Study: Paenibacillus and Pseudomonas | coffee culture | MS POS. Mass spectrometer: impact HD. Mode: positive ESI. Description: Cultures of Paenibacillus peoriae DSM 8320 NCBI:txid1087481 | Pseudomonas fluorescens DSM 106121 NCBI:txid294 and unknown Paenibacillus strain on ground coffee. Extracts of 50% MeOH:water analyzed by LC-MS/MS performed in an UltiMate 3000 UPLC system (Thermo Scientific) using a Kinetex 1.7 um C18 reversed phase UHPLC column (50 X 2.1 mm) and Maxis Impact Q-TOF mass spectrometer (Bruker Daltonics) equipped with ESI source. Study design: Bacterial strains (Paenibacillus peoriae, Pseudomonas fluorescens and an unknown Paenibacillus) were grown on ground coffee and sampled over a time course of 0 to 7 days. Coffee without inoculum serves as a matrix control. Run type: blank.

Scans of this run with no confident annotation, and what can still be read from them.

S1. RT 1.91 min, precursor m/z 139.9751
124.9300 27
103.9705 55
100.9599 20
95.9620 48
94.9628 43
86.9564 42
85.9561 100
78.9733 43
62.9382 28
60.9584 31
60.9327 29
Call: Reads as inorganic or metal-containing ion.

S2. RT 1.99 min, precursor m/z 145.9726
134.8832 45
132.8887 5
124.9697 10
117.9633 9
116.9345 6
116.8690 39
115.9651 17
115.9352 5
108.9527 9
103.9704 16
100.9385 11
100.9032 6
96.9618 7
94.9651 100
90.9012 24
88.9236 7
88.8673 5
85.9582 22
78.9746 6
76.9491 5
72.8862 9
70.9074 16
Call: Reads as inorganic or metal-containing ion.

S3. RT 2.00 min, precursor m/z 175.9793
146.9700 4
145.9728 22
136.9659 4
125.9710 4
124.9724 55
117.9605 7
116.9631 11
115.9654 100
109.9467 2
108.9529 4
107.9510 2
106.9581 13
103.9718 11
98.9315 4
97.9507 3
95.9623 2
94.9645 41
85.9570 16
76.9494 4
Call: Reads as inorganic or metal-containing ion.

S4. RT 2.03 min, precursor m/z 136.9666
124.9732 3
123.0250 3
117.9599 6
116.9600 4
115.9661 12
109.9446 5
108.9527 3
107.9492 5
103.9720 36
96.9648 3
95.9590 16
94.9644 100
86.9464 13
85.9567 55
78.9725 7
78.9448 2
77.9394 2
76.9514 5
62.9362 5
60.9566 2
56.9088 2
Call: Reads as inorganic or metal-containing ion.

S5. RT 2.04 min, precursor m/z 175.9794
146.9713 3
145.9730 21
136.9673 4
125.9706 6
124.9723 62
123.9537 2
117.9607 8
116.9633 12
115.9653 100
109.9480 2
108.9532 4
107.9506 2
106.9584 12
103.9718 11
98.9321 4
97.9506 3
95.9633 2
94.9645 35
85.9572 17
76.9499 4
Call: Reads as inorganic or metal-containing ion.

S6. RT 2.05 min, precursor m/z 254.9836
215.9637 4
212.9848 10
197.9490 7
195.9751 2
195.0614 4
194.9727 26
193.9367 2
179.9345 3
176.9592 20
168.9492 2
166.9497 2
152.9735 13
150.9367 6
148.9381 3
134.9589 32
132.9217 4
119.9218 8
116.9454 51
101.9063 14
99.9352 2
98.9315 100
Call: Reads as inorganic or metal-containing ion.

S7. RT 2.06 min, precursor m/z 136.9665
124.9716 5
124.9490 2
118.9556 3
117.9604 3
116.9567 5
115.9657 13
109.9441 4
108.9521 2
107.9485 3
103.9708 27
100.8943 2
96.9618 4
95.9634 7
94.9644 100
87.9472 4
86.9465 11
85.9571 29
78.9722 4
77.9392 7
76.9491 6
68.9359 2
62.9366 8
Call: Reads as inorganic or metal-containing ion.

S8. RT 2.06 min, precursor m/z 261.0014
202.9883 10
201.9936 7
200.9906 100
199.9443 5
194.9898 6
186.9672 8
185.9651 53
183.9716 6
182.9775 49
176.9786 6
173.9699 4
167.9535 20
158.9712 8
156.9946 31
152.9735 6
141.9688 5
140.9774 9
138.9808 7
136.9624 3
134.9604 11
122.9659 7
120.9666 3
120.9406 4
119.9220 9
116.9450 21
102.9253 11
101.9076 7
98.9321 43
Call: Reads as inorganic or metal-containing ion.

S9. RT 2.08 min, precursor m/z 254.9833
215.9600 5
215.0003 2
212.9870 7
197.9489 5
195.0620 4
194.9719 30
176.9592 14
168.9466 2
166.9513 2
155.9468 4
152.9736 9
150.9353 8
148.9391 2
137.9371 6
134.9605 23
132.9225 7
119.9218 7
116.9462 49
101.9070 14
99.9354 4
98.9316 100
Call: Reads as inorganic or metal-containing ion.

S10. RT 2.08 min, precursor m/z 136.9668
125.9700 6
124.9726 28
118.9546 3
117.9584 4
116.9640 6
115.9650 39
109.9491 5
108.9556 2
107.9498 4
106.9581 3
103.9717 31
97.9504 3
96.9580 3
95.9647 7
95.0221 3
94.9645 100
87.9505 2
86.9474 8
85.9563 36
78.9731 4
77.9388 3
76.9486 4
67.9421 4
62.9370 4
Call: Reads as inorganic or metal-containing ion.

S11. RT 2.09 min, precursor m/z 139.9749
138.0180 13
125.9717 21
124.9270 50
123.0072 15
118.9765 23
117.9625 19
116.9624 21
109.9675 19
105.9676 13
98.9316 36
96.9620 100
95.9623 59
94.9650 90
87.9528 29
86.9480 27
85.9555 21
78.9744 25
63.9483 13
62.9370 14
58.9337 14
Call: Reads as inorganic or metal-containing ion.

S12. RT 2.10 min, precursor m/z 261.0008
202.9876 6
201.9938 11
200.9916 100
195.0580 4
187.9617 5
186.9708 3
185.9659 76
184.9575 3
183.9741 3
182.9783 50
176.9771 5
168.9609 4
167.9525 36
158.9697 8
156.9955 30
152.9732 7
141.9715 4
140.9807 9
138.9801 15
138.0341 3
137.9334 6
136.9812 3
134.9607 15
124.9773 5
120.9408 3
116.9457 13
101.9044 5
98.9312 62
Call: Reads as inorganic or metal-containing ion.

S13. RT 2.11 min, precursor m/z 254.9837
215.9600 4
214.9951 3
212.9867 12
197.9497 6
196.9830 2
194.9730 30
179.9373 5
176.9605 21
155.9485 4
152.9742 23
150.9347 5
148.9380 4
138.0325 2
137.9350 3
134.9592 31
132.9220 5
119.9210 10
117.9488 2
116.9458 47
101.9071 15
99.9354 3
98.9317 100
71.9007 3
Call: Reads as inorganic or metal-containing ion.

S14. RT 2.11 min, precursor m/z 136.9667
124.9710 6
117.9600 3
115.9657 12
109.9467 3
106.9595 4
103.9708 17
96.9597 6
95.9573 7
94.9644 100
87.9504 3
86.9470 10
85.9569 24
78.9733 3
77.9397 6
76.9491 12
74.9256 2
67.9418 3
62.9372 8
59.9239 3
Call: Reads as inorganic or metal-containing ion.

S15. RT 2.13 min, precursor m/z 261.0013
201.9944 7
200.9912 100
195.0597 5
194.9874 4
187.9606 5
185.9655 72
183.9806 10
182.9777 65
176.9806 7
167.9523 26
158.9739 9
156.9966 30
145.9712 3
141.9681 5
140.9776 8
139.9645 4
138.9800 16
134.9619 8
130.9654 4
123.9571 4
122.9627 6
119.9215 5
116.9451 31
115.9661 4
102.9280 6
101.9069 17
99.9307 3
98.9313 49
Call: Reads as inorganic or metal-containing ion.
